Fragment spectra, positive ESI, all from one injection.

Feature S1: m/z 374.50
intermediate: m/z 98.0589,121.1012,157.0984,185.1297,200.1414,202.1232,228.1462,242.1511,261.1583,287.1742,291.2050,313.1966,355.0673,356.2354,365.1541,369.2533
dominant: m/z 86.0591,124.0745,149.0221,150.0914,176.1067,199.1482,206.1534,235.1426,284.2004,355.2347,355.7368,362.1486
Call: Likely siloxane background ion. This scan alone may not settle the call. RT = 8.4 min

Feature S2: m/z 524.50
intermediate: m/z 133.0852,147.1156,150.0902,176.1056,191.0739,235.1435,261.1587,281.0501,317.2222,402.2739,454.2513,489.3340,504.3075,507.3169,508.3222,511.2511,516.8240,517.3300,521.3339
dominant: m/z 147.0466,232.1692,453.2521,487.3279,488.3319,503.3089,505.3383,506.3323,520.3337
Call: Likely siloxane background ion. This scan alone may not settle the call. RT = 8.4 min

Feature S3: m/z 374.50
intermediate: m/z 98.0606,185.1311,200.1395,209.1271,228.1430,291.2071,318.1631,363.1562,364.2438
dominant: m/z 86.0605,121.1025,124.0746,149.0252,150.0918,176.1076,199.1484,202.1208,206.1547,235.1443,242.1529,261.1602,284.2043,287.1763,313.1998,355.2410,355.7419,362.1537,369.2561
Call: Likely siloxane background ion. This scan alone may not settle the call. RT = 8.4 min

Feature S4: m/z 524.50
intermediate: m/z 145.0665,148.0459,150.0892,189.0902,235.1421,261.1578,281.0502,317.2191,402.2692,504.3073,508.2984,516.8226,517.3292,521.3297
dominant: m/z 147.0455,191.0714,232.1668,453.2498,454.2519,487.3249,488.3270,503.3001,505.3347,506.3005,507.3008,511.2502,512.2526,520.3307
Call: Likely siloxane background ion. This scan alone may not settle the call. RT = 8.4 min

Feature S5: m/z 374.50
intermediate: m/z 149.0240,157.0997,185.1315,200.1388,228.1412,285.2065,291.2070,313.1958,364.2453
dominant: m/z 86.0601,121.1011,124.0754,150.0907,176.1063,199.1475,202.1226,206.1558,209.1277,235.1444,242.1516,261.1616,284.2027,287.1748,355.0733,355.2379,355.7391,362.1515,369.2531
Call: Likely siloxane background ion. This scan alone may not settle the call. RT = 8.4 min

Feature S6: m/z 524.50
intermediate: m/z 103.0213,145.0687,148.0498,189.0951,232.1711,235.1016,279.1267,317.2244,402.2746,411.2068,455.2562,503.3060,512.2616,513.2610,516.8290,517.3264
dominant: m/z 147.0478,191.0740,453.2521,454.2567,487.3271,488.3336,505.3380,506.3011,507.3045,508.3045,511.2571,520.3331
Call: Likely siloxane background ion. This scan alone may not settle the call. RT = 8.4 min

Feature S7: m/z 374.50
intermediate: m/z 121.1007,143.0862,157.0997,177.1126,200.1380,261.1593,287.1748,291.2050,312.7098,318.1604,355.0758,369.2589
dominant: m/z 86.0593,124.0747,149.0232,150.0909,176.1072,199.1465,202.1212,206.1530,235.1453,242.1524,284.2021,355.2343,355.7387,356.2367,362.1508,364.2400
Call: Likely siloxane background ion. This scan alone may not settle the call. RT = 8.4 min

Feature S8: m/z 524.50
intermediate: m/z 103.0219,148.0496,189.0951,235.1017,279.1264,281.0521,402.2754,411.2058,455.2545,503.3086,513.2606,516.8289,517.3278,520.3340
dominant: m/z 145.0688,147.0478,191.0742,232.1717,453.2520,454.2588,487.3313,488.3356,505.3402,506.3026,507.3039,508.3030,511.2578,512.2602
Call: Likely siloxane background ion. This scan alone may not settle the call. RT = 8.4 min

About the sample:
Organism: Homo sapiens
Acquired on: TripleTOF 5600+
Study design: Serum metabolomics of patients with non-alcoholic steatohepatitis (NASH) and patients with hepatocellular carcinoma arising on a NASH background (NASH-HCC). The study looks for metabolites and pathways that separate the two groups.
Method: SWATH positive mode
Material: serum
Clinical group: NASH without carcinoma
Data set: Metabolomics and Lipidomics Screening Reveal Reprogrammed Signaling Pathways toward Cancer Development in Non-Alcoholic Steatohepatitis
